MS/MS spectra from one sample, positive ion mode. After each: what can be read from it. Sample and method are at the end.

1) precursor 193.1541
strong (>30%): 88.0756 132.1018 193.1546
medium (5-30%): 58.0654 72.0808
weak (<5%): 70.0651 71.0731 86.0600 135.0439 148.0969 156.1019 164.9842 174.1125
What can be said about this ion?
Peaks explained: 132.1018 C6H14NO2+, 88.0756 C4H10NO+, 72.0808 C4H10N+, 58.0654 C3H8N+. Likely formula C8H20N2O3 ([M+H]+, ion C8H21N2O3+). Confidence 0.88. RT 0.6 min.

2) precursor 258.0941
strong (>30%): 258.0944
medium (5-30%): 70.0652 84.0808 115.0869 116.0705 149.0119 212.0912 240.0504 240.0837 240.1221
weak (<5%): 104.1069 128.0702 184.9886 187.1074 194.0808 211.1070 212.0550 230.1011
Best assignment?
Neutral losses: H2O to 240.0837, CO to 230.1011. Tentative composition C9H17NNaO6+. This ion alone may not settle the call. Confidence 0.81. RT 0.7 min.

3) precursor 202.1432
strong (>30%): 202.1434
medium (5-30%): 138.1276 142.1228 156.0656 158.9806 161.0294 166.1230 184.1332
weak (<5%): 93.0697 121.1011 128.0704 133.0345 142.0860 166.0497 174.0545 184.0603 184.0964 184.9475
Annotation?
Neutral losses: H2O to 184.1332, 2 H2O to 166.1230, C2H4O2 to 142.1228, CH2O2 + H2O to 138.1276. Fragment formulas: 184.1332 C10H18NO2+, 166.1230 C10H16NO+, 142.1228 C8H16NO+, 138.1276 C9H16N+. Tentative composition C10H20NO3+. RT 1.5 min.

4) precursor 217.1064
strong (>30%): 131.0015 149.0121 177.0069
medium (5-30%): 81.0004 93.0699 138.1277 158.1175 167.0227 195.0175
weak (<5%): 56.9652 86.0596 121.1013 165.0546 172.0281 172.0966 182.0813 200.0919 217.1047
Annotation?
Tentative composition C10H17O5+. A better scan would help confirm this. Much of the strong signal is not assigned to this ion. RT 2.0 min.

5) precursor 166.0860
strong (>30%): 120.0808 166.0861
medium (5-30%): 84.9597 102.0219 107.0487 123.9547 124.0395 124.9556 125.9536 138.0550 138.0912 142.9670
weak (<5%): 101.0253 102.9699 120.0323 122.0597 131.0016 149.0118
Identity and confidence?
Neutral losses: CO to 138.0912, C2H4 to 138.0550, C3H6 to 124.0395, CH2O2 to 120.0808. Main product ions: 138.0912 C8H12NO+, 120.0808 C8H10N+. Likely formula C9H11NO2 ([M+H]+, ion C9H12NO2+). Confidence 0.71. RT 2.2 min.

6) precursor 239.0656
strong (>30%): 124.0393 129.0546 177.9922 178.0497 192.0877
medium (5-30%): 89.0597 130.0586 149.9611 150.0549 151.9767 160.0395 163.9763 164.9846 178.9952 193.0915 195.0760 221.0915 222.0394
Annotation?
Neutral losses: NH3 to 222.0394. Low-mass fragments fit 129.0546 C6H9O3+, 124.0393 C6H6NO2+, 89.0597 C4H9O2+. No confident formula. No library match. RT 2.2 min.

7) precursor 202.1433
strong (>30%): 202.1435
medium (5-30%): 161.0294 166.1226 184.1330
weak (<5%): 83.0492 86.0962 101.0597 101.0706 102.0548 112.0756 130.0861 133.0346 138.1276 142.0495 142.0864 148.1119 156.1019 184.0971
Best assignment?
Neutral losses: H2O to 184.1330, 2 H2O to 166.1226. Fragments: 184.1330 C10H18NO2+, 166.1226 C10H16NO+, 156.1019 C8H14NO2+, 138.1276 C9H16N+, 112.0756 C6H10NO+, 101.0597 C5H9O2+. Likely formula C10H19NO3 ([M+H]+, ion C10H20NO3+). Confidence 0.88. RT 2.2 min.

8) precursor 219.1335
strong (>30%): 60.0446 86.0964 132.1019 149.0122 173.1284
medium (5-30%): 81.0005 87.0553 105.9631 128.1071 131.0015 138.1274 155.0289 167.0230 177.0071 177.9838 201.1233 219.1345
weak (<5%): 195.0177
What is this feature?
Neutral losses: CH2O2 to 173.1284. [M+H]+ of C9H18N2O4; a weak lead is Serylleucine, CC(C)CC(NC(=O)C(N)CO)C(=O)O or something close to it. Confidence 0.62. RT 2.2 min.
Chance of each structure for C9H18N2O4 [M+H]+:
0.21 Serylleucine, CC(C)CC(NC(=O)C(N)CO)C(=O)O
0.04 Ser-Ile, CCC(C)C(NC(=O)C(N)CO)C(=O)O
0.75 other

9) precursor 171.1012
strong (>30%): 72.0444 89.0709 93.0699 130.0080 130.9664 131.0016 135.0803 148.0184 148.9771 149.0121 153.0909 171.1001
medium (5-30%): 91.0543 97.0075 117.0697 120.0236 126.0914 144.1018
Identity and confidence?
Neutral losses: H2O to 153.0909, 2 H2O to 135.0803, 3 H2O to 117.0697. Assigned ions: 153.0909 C9H13O2+, 135.0803 C9H11O+, 117.0697 C9H9+, 93.0699 C7H9+, 91.0543 C7H7+. Tentative composition C9H15O3+. RT 2.3 min.

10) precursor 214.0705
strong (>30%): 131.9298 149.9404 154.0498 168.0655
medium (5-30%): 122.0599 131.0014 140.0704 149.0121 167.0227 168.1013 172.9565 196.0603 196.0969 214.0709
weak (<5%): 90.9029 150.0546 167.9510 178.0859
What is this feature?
Neutral losses: H2O to 196.0603, CH2O2 to 168.0655, C2H4O2 to 154.0498. Tentative composition C9H12NO5+. This spectrum alone may not be enough to confirm it. RT 2.3 min.

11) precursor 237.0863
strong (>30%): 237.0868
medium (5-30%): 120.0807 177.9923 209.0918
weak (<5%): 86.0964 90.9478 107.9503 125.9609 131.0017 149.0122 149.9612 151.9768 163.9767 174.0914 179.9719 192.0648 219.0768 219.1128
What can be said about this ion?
Neutral losses: H2O to 219.0768, CO to 209.0918. Tentative composition C11H13N2O4+. This spectrum alone may not be enough to confirm it. RT 2.4 min.

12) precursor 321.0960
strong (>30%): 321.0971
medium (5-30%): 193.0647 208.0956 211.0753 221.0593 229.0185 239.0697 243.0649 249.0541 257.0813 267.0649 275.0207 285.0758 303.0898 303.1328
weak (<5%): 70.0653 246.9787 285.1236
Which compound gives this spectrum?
Neutral losses: 2 H2O to 285.0758, 3 H2O to 267.0649, CH2O2 + H2O to 257.0813. Low-mass fragments fit 70.0653 C4H8N+. Commonly read as 70.0653 (proline immonium), though other structures fit. No confident formula. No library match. RT 2.4 min.

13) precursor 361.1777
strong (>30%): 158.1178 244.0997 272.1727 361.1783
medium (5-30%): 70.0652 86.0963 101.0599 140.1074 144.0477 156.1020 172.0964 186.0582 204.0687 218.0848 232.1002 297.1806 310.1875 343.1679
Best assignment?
Neutral losses: H2O to 343.1679. Fragments: 244.0997 C11H18NO3S+, 186.0582 C8H12NO2S+, 158.1178 C8H16NO2+, 101.0599 C5H9O2+. Likely formula C16H28N2O5S ([M+H]+, ion C16H29N2O5S+). Confidence 0.83. RT 2.8 min.

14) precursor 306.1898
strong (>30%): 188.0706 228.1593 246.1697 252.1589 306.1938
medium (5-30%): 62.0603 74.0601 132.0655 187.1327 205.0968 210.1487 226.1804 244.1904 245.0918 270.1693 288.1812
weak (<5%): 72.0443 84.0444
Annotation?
Neutral losses: H2O to 288.1812, 2 H2O to 270.1693, 3 H2O to 252.1589, C2H4O2 to 246.1697. Low-mass fragments fit 132.0655 C5H10NO3+, 74.0601 C3H8NO+, 62.0603 C2H8NO+. No confident formula. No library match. RT 2.9 min.

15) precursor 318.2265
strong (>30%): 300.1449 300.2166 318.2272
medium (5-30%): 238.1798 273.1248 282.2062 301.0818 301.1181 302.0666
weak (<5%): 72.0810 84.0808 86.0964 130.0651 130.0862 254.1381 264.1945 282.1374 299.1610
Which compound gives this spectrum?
Neutral losses: H2O to 300.2166, 2 H2O to 282.2062. Assigned ions: 300.2166 C16H30NO4+, 282.2062 C16H28NO3+, 238.1798 C14H24NO2+, 84.0808 C5H10N+. Tentative composition C16H32NO5+. Confidence 0.59. RT 3.0 min.

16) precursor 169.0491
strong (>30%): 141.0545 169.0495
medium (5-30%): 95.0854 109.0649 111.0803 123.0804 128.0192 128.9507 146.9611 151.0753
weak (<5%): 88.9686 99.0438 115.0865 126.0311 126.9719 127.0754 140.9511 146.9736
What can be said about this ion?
Neutral losses: CO to 141.0545. Likely formula C8H8O4 ([M+H]+, ion C8H9O4+). Confidence 0.89. RT 3.0 min.
Chance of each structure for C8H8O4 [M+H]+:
0.05 Citreopyrone C, COc1cc(=O)oc(C=O)c1C
0.04 3-hydroxy-4-methoxy-6-oxocyclohexa-2,4-diene-1-carbaldehyde, COC1=CC(=O)C(C=O)C=C1O
0.03 2,6-Dimethoxyquinone, COC1=CC(=O)C=C(OC)C1=O
0.88 other

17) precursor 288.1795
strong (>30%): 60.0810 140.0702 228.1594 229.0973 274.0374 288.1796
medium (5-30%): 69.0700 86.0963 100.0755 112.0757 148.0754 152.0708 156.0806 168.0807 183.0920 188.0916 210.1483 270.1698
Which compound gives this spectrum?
Neutral losses: H2O to 270.1698, C2H4O2 to 228.1594. Fragments: 228.1594 C12H22NO3+, 140.0702 C7H10NO2+. Tentative composition C14H26NO5+. Confidence 0.78. RT 3.1 min.

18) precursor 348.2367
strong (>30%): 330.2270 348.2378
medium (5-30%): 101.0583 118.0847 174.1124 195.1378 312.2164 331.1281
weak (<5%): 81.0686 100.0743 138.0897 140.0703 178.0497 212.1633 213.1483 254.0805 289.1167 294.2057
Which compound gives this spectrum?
Neutral losses: H2O to 330.2270, 2 H2O to 312.2164. Fragments: 330.2270 C17H32NO5+, 312.2164 C17H30NO4+, 213.1483 C12H21O3+, 174.1124 C8H16NO3+. Likely formula C17H33NO6 ([M+H]+, ion C17H34NO6+). Confidence 0.83. RT 3.1 min.

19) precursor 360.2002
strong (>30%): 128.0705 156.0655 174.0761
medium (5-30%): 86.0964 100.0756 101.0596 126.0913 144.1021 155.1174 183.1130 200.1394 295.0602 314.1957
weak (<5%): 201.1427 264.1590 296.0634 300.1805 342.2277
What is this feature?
Neutral losses: CH2O2 to 314.1957. Main product ions: 174.0761 C7H12NO4+, 156.0655 C7H10NO3+. Likely formula C17H29NO7 ([M+H]+, ion C17H30NO7+). Likely class: Carboxylic acids and derivatives. Confidence 0.87. RT 3.2 min.

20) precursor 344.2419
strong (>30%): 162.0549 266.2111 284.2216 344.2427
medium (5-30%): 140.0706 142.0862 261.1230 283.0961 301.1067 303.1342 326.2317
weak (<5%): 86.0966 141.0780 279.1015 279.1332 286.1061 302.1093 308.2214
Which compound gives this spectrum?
Neutral losses: C2H4O2 to 284.2216. Likely formula C18H33NO5 ([M+H]+, ion C18H34NO5+). Confidence 0.79. RT 3.2 min.

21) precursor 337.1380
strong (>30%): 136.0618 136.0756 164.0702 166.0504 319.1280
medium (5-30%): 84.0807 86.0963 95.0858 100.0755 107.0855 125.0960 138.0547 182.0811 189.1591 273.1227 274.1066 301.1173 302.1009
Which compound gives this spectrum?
Neutral losses: H2O to 319.1280, 2 H2O to 301.1173. Fragment formulas: 164.0702 C9H10NO2+, 136.0756 C8H10NO+. Composition C16H21N2O6+; not identified further. Confidence 0.98. RT 3.2 min.

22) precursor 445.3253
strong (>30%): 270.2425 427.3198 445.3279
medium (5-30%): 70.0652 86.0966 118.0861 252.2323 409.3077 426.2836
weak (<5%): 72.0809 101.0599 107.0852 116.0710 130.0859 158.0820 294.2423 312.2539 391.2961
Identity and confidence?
Fragments: 270.2425 C16H32NO2+, 252.2323 C16H30NO+. Tentative composition C23H45N2O6+. Confidence 0.61. RT 3.4 min.

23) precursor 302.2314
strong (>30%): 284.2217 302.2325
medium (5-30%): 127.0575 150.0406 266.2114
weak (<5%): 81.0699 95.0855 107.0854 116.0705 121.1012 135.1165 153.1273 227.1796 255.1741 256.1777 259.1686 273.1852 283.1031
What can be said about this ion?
Neutral losses: H2O to 284.2217, 2 H2O to 266.2114. Fragment formulas: 284.2217 C16H30NO3+, 266.2114 C16H28NO2+, 95.0855 C7H11+. Likely formula C16H31NO4 ([M+H]+, ion C16H32NO4+). Confidence 0.80. RT 3.4 min.

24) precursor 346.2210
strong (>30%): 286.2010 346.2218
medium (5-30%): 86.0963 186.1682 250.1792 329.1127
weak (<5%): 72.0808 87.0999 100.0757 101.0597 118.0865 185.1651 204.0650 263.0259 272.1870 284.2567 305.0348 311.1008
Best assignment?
Neutral losses: C2H4O2 to 286.2010. Likely formula C17H31NO6 ([M+H]+, ion C17H32NO6+). A better scan would help confirm this. Confidence 0.89. RT 3.4 min.

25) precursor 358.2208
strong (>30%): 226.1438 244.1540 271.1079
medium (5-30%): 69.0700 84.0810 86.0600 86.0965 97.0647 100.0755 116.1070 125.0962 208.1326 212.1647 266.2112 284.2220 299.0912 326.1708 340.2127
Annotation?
Neutral losses: C2H2O3 to 284.2220, C6H10O4 to 212.1647. Peaks explained: 284.2220 C16H30NO3+, 266.2112 C16H28NO2+, 244.1540 C12H22NO4+, 226.1438 C12H20NO3+, 116.1070 C6H14NO+, 86.0600 C4H8NO+. Tentative composition C18H32NO6+. Confidence 0.81. RT 3.5 min.

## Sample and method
Source: Ovis aries
Instrument: Q Exactive
Study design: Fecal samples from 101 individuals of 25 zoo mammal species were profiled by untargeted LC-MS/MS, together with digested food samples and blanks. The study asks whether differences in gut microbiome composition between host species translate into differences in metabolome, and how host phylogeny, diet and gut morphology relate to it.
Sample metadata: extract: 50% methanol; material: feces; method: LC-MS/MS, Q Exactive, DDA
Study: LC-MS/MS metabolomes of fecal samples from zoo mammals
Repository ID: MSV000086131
